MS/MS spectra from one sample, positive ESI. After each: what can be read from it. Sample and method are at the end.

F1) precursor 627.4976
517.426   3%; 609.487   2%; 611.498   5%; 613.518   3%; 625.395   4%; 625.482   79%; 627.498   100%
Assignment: Best ion formula, uncertain: C40H67O5+. This scan alone may not settle the call. tR 783 s.

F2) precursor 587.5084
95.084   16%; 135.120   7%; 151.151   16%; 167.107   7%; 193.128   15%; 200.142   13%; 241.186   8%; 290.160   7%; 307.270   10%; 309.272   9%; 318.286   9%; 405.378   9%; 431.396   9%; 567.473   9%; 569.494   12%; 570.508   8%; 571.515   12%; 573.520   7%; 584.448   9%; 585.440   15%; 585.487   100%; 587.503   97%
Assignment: Best ion formula, uncertain: C38H67O4+. This scan alone may not settle the call. tR 784 s.

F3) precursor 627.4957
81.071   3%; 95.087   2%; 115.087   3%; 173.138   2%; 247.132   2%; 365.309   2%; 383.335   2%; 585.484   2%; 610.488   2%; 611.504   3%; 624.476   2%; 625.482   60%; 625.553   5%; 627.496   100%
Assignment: Best ion formula, uncertain: C40H67O5+. This scan alone may not settle the call. tR 784 s.

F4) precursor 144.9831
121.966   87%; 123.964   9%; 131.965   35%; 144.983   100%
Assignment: Best ion formula, uncertain: C2H7ClO3P+. This scan alone may not settle the call. Much of the strong signal is not assigned to this ion. tR 784 s.

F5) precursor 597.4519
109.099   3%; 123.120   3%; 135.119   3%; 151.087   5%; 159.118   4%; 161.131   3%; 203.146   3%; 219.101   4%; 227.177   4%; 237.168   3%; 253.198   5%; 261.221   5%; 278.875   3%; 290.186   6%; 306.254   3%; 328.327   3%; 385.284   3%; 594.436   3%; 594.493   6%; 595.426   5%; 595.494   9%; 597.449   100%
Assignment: Best ion formula, uncertain: C38H61O5+. tR 786 s.

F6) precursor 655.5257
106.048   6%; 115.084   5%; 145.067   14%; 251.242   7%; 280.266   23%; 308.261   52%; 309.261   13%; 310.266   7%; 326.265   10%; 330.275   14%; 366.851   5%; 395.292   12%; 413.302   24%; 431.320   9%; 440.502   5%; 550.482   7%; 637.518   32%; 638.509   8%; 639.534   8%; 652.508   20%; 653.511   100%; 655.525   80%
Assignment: The ion is C37H71N2O7+. Likely class: Carboxylic acids and derivatives. tR 786 s.
Fragment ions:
- 145.067 C10H9O+
- 280.266 C18H34NO+
- 308.261 C19H34NO2+
- 309.261 C23H33+
- 395.292 C22H39N2O4+
- 413.302 C22H41N2O5+
- 550.482 C34H64NO4+ (loss of C3H7NO3)
- 637.518 C37H69N2O6+ (loss of H2O)
- 655.525 C37H71N2O7+ (precursor)

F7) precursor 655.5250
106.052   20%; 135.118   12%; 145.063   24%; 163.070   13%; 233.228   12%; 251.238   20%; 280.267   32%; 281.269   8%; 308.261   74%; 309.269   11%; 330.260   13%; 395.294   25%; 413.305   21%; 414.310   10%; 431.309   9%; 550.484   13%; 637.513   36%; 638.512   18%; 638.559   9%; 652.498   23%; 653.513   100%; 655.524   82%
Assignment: The ion is C37H71N2O7+. tR 787 s.
Fragment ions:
- 106.052 C3H8NO3+
- 135.118 C10H15+
- 233.228 C17H29+
- 251.238 C17H31O+
- 280.267 C18H34NO+
- 308.261 C19H34NO2+
- 395.294 C22H39N2O4+
- 413.305 C22H41N2O5+
- 550.484 C34H64NO4+ (loss of C3H7NO3)
- 637.513 C37H69N2O6+ (loss of H2O)
- 655.524 C37H71N2O7+ (precursor)

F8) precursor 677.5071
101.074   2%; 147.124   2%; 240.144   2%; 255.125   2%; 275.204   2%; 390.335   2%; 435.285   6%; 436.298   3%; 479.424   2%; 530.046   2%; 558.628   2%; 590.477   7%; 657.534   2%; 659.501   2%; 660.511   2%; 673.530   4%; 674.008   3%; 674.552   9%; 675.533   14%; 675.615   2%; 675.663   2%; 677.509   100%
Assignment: The ion is C37H70N2NaO7+. This ion alone may not settle the call. tR 787 s.

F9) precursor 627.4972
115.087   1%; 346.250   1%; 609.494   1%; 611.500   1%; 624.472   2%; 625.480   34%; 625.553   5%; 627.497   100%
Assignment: Best ion formula, uncertain: C40H67O5+. This scan alone may not settle the call. tR 788 s.

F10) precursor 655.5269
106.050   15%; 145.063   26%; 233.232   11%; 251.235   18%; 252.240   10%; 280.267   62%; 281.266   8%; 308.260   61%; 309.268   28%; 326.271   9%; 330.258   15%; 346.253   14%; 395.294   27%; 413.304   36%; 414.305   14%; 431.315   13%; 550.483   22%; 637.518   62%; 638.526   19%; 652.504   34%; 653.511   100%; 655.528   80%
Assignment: The ion is C37H71N2O7+. tR 788 s.
Fragment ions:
- 106.050 C3H8NO3+
- 280.267 C18H34NO+
- 308.260 C19H34NO2+
- 326.271 C19H36NO3+
- 346.253 C25H32N+
- 395.294 C22H39N2O4+
- 413.304 C22H41N2O5+
- 431.315 C22H43N2O6+
- 550.483 C34H64NO4+ (loss of C3H7NO3)
- 637.518 C37H69N2O6+ (loss of H2O)
- 655.528 C37H71N2O7+ (precursor)

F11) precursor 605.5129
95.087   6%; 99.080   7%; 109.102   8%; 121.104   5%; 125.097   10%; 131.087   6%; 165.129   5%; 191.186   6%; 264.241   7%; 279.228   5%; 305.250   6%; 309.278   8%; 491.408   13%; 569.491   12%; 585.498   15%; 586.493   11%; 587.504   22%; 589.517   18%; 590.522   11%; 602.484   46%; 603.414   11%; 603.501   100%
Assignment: Best ion formula, uncertain: C38H69O5+. This scan alone may not settle the call. tR 788 s.

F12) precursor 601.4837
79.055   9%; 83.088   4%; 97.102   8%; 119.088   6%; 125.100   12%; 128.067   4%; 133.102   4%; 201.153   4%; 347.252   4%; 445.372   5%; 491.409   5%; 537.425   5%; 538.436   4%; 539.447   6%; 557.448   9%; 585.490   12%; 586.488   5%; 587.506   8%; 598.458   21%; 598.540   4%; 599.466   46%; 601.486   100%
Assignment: Best ion formula, uncertain: C38H65O5+. This scan alone may not settle the call. tR 788 s.

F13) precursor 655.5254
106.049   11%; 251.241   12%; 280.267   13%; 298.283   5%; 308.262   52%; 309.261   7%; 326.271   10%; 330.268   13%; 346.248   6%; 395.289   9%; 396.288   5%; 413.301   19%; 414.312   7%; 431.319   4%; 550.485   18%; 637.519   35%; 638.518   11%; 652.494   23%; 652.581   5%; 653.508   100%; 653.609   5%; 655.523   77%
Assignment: The ion is C37H71N2O7+. tR 789 s.
Fragment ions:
- 106.049 C3H8NO3+
- 280.267 C18H34NO+
- 308.262 C19H34NO2+
- 309.261 C23H33+
- 326.271 C19H36NO3+
- 413.301 C22H41N2O5+
- 550.485 C34H64NO4+ (loss of C3H7NO3)
- 637.519 C37H69N2O6+ (loss of H2O)
- 655.523 C37H71N2O7+ (precursor)

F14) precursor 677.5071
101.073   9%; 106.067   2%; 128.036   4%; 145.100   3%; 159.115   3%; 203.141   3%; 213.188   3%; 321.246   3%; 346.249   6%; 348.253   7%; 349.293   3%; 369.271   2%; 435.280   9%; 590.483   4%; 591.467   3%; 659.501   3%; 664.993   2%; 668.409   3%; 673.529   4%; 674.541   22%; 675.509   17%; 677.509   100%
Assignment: The ion is C37H70N2NaO7+. This ion alone may not settle the call. tR 789 s.
Fragment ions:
- 101.073 C4H9N2O+
- 106.067 C7H8N+
- 128.036 C5H6NO3+
- 213.188 C13H25O2+
- 321.246 C20H33O3+
- 349.293 C26H37+
- 369.271 C18H38N2NaO4+
- 659.501 C37H68N2NaO6+ (loss of H2O)
- 677.509 C37H70N2NaO7+ (precursor)

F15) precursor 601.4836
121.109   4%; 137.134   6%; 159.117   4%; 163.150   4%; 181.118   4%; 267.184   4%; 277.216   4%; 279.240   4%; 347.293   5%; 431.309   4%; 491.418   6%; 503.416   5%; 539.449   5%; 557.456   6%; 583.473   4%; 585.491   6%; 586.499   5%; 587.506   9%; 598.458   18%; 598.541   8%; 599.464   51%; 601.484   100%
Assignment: Best ion formula, uncertain: C38H65O5+. This scan alone may not settle the call. tR 789 s.

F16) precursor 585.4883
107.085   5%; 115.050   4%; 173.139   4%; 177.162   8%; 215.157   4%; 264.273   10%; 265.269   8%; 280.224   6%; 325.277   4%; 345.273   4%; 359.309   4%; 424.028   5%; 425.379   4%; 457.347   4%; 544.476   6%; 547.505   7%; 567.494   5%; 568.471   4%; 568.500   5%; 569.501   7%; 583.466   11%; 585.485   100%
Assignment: Best ion formula, uncertain: C38H65O4+. This scan alone may not settle the call. tR 789 s.

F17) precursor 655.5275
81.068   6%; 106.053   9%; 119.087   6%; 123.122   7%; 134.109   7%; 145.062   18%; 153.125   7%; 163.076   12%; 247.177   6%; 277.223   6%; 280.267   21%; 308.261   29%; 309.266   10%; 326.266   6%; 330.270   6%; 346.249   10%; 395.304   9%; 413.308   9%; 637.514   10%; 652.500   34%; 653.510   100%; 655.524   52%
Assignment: C37H71N2O7+; most likely C37H70N2O7 as [M+H]+. No structure assigned. tR 790 s.

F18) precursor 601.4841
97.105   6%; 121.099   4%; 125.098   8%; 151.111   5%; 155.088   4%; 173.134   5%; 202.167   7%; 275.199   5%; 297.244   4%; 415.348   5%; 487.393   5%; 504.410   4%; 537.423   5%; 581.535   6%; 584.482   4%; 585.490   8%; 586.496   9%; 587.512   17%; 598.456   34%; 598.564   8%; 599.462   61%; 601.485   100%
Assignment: Best ion formula, uncertain: C38H65O5+. This scan alone may not settle the call. tR 790 s.

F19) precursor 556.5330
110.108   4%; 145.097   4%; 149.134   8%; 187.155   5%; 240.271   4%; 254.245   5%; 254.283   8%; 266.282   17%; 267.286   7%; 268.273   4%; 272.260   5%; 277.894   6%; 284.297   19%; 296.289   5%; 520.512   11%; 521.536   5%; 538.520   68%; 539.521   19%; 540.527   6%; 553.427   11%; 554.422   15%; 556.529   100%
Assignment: C34H70NO4+; most likely C34H69NO4 as [M+H]+. No structure assigned. tR 790 s.
Fragment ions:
- 149.134 C11H17+
- 240.271 C16H34N+
- 272.260 C16H34NO2+
- 284.297 C18H38NO+
- 520.512 C34H66NO2+ (loss of 2 H2O)
- 538.520 C34H68NO3+ (loss of H2O)
- 556.529 C34H70NO4+ (precursor)

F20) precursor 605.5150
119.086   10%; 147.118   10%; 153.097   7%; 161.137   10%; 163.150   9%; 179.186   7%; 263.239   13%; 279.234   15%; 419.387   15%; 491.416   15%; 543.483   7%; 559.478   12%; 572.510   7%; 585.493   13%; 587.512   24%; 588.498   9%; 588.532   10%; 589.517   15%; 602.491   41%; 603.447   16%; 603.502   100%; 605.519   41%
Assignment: Best ion formula, uncertain: C38H69O5+. This scan alone may not settle the call. tR 791 s.

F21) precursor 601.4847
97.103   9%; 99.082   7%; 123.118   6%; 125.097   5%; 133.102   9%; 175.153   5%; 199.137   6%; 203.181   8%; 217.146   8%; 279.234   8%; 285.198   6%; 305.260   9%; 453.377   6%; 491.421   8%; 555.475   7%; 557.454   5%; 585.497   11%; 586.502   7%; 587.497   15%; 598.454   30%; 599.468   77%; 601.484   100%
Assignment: Best ion formula, uncertain: C38H65O5+. This scan alone may not settle the call. tR 791 s.

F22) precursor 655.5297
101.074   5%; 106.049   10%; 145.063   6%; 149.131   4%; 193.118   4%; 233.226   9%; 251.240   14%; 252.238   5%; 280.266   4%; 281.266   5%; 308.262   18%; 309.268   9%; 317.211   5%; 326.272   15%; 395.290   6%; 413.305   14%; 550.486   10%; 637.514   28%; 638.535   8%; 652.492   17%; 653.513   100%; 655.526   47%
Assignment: Best ion formula, uncertain: C37H71N2O7+. tR 791 s.

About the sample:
Organism: Mus musculus
MS platform: maXis
Material: feces
Extract: ethanol-water (9:1)
Treatment: high-fat diet
Health: obese, CD8KO
Antibiotics: none
Time: 6 months
Method: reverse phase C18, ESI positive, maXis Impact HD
Strain: C57Bl/6
Genotype: Cd8a knockout
Dataset: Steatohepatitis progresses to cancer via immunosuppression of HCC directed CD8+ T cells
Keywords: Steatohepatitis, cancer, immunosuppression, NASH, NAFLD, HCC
